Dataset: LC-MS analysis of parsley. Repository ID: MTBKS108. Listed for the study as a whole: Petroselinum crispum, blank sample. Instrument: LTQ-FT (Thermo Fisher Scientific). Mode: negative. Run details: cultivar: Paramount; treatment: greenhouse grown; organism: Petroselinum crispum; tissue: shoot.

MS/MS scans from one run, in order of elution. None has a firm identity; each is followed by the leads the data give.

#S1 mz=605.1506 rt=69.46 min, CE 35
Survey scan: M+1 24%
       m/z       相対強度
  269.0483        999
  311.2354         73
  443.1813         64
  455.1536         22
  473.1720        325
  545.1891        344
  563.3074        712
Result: Best ion formula, uncertain: C28H29O15-. A better scan would help confirm this. Some main peaks are unassigned, so the spectrum may be mixed.

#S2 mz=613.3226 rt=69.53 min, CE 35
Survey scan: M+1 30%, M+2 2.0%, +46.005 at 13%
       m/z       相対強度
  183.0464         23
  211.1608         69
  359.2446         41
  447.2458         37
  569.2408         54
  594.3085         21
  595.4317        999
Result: Best ion formula, uncertain: C31H49O12-. A better scan would help confirm this. Some main peaks are unassigned, so the spectrum may be mixed.

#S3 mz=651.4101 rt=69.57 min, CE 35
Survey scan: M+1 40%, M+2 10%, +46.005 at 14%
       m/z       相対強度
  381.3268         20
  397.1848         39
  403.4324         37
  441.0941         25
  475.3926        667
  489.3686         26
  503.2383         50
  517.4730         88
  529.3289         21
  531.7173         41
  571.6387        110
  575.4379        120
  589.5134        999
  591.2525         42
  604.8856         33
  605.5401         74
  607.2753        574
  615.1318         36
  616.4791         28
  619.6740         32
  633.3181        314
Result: Best ion formula, uncertain: C36H59O10-. Some main peaks are unassigned, so the spectrum may be mixed.
